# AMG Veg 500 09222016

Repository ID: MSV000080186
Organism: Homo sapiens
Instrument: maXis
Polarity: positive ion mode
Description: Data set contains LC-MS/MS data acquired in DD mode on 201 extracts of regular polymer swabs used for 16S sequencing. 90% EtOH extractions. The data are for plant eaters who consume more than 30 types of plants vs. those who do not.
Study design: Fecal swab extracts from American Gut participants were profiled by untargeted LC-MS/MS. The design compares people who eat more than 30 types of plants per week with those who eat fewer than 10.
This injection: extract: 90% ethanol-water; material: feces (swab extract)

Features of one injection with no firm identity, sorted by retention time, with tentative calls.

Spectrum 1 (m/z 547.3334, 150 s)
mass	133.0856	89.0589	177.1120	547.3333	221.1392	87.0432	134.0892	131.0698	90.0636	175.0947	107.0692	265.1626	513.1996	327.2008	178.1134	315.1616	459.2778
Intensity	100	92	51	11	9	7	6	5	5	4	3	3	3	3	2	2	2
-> Peaks explained: 177.1120 C8H17O4+, 133.0856 C6H13O3+, 89.0589 C4H9O2+. [M+H]+ of C24H50O13, probably dodecaethylene glycol, OCCOCCOCCOCCOCCOCCOCCOCCOCCOCCOCCOCCO. Class: Organooxygen compounds. (p = 0.71).
Possible structures for C24H50O13 [M+H]+ (probability): dodecaethylene glycol, OCCOCCOCCOCCOCCOCCOCCOCCOCCOCCOCCOCCO, p=71%; not listed, p=29%

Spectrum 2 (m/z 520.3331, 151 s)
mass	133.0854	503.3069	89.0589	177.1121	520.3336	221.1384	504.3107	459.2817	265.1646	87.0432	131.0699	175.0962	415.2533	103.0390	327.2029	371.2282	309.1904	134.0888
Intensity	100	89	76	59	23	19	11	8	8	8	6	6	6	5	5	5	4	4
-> Main product ions: 177.1121 C8H17O4+, 133.0854 C6H13O3+, 89.0589 C4H9O2+. [M+NH4]+ of C22H46O12, probably undecaethylene glycol, OCCOCCOCCOCCOCCOCCOCCOCCOCCOCCOCCO. (p = 0.85).
Possible structures for C22H46O12 [M+NH4]+ (probability): undecaethylene glycol, OCCOCCOCCOCCOCCOCCOCCOCCOCCOCCOCCO, p=85%; not listed, p=15%

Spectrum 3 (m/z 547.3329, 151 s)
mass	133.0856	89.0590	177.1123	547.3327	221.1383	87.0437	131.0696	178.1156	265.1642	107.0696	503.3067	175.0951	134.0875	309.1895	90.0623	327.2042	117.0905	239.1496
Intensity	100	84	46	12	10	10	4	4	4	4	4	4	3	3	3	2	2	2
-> Fragments: 221.1383 C10H21O5+, 177.1123 C8H17O4+, 133.0856 C6H13O3+, 131.0696 C6H11O3+, 89.0590 C4H9O2+, 87.0437 C4H7O2+. [M+H]+ of C24H50O13, probably dodecaethylene glycol, OCCOCCOCCOCCOCCOCCOCCOCCOCCOCCOCCOCCO. Class: Organooxygen compounds. (p = 0.71).
Possible structures for C24H50O13 [M+H]+ (probability): dodecaethylene glycol, OCCOCCOCCOCCOCCOCCOCCOCCOCCOCCOCCOCCO, p=71%; not listed, p=29%

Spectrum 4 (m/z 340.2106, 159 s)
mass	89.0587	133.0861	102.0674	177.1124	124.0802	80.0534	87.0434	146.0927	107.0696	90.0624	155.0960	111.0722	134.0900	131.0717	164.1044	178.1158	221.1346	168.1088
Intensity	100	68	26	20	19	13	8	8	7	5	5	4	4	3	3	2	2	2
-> Fragments with one fitting formula: 133.0861 C6H13O3+, 89.0587 C4H9O2+, 87.0434 C4H7O2+. Often a marker: 133.0861 (polyethylene glycol unit), 89.0587 (polyethylene glycol unit); isomers are possible. Formula candidates: C18H30NO5+ (score 0.30, explains 59%). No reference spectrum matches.

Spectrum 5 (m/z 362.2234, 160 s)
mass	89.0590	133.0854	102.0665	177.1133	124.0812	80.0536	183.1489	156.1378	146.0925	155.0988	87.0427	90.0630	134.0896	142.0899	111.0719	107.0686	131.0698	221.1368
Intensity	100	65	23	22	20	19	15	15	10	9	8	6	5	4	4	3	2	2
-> Fragments with one fitting formula: 156.1378 C9H18NO+, 133.0854 C6H13O3+, 89.0590 C4H9O2+. Often a marker: 133.0854 (polyethylene glycol unit), 89.0590 (polyethylene glycol unit); isomers are possible. No confident formula. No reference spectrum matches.

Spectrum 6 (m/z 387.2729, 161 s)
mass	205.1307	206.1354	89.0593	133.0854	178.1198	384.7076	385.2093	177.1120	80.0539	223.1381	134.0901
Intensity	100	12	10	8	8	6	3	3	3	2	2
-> The ion is C20H36N4NaO2+. A better scan would help confirm this. (p = 0.95)

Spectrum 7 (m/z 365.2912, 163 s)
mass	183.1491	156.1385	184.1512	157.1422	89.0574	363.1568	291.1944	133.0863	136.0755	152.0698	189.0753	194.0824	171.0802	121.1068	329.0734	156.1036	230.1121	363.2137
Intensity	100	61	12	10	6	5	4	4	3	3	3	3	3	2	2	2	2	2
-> Best ion formula, uncertain: C20H37N4O2+. This ion alone may not settle the call. (p = 0.58)

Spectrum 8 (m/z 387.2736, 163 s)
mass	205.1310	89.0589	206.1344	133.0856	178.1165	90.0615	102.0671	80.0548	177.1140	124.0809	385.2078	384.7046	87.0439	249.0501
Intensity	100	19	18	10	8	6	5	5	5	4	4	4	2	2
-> Best ion formula, uncertain: C20H36N4NaO2+. A better scan would help confirm this. (p = 0.84)

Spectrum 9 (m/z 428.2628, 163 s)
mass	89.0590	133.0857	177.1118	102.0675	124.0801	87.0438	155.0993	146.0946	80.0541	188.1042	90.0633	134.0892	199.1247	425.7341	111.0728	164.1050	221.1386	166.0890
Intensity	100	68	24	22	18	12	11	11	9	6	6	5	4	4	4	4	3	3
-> Best ion formula, uncertain: C22H38NO7+. A better scan would help confirm this. (p = 0.64)

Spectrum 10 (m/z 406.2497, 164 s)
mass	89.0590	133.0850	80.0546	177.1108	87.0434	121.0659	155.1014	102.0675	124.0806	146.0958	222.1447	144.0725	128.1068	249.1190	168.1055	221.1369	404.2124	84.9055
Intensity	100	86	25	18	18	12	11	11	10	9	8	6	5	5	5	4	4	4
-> Fragments with one fitting formula: 146.0958 C10H12N+, 89.0590 C4H9O2+, 87.0434 C4H7O2+. Often a marker: 89.0590 (polyethylene glycol unit); isomers are possible. No confident formula. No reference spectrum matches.

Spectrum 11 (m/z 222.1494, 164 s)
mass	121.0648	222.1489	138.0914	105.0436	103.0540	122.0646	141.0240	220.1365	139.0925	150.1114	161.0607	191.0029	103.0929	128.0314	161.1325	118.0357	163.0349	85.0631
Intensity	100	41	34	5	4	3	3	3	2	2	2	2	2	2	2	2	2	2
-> Fragments with one fitting formula: 138.0914 C8H12NO+, 121.0648 C8H9O+. Formula candidates: C13H20NO2+ (score 0.40, explains 44%). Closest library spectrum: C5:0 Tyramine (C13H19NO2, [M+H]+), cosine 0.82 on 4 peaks; too weak to name it.

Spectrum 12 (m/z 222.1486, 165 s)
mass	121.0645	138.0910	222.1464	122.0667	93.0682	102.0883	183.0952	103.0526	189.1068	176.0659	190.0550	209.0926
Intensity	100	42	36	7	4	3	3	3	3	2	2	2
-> Best ion formula, uncertain: C13H20NO2+. The call may need more than this one scan. (p = 0.76)

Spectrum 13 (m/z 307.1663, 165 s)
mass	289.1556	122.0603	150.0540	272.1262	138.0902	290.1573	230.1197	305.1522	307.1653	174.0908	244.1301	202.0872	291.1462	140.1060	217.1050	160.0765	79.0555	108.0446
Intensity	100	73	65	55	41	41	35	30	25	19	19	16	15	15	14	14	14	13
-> Losses from the precursor: H2O to 289.1556. Best ion formula, uncertain: C16H23N2O4+. The call may need more than this one scan.

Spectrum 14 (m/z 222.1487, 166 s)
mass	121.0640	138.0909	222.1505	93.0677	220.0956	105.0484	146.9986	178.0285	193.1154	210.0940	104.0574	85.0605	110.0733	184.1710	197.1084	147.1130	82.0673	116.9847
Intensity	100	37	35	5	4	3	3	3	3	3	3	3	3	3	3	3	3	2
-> Best ion formula, uncertain: C13H20NO2+. The call may need more than this one scan. (p = 0.80)

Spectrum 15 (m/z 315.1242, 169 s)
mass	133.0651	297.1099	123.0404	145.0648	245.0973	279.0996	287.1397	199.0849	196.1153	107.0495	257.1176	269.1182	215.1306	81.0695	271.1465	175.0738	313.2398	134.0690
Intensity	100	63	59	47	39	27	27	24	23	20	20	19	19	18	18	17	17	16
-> Losses from the precursor: CH2O2 to 269.1182. The ion is C18H19O5+. A better scan would help confirm this.

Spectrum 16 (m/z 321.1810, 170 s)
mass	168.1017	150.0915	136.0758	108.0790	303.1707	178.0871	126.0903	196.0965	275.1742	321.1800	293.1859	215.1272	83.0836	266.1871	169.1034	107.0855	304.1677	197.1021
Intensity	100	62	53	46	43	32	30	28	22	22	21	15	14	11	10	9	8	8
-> Losses from the precursor: CO to 293.1859, CH2O2 to 275.1742. Peaks explained: 168.1017 C9H14NO2+, 150.0915 C9H12NO+, 136.0758 C8H10NO+. C17H25N2O4+; most likely C17H24N2O4 as [M+H]+. No structure assigned. (p = 0.89)

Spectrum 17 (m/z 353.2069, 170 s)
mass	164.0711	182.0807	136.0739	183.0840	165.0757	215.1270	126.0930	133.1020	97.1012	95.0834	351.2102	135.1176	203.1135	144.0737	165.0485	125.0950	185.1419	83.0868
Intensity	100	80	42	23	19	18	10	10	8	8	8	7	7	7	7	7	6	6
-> Best ion formula, uncertain: C18H29N2O5+. A better scan would help confirm this.

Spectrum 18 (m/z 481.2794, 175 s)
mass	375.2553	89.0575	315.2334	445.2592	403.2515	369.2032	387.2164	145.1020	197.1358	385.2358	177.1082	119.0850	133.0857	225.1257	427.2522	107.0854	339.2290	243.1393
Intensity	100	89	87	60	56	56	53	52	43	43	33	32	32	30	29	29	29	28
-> Fragments with one fitting formula: 133.0857 C6H13O3+, 119.0850 C9H11+, 107.0854 C8H11+. Often a marker: 133.0857 (polyethylene glycol unit); isomers are possible. No confident formula. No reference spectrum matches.

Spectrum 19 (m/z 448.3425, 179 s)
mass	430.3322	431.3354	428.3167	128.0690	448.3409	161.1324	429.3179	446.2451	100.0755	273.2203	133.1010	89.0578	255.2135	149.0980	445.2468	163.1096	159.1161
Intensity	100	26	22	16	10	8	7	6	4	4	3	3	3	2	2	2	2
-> The ion is C27H46NO4+. A better scan would help confirm this.

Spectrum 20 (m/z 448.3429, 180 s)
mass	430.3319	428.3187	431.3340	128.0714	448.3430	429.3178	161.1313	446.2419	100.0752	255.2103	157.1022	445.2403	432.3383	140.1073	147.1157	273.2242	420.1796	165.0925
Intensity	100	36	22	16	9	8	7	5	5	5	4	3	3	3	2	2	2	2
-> Losses from the precursor: H2O to 430.3319. The ion is C27H46NO4+. A better scan would help confirm this.

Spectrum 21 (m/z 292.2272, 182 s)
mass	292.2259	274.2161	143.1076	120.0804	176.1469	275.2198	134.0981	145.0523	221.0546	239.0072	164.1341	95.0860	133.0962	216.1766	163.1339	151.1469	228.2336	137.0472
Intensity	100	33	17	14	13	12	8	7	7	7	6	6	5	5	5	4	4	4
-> Losses from the precursor: H2O to 274.2161. Peaks explained: 274.2161 C18H28NO+, 151.1469 C11H19+, 120.0804 C8H10N+, 95.0860 C7H11+. The ion is C18H30NO2+.

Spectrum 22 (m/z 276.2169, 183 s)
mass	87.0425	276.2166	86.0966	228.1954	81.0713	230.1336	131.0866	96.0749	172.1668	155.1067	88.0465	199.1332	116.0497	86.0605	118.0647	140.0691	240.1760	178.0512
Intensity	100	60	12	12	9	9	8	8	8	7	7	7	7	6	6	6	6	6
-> Fragments with one fitting formula: 86.0966 C5H12N+. No confident formula. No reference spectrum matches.

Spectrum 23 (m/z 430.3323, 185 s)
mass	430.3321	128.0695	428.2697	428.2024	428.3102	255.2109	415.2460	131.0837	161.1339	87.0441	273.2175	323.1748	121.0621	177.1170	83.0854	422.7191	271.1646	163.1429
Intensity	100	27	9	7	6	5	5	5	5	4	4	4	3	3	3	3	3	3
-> Fragment formulas: 128.0695 C6H10NO2+, 87.0441 C4H7O2+, 83.0854 C6H11+. Best ion formula, uncertain: C27H44NO3+.

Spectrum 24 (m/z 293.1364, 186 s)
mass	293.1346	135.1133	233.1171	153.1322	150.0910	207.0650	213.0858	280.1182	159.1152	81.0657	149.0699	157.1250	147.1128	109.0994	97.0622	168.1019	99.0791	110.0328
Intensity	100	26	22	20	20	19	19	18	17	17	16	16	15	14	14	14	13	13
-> Best ion formula, uncertain: C14H22NaO5+. A better scan would help confirm this.

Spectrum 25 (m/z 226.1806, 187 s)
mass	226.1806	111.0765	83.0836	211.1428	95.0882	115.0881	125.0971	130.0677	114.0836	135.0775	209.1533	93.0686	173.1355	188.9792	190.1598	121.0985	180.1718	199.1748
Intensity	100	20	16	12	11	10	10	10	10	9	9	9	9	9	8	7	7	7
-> Losses from the precursor: NH3 to 209.1533, 2 H2O to 190.1598. Best ion formula, uncertain: C13H24NO2+. A better scan would help confirm this.
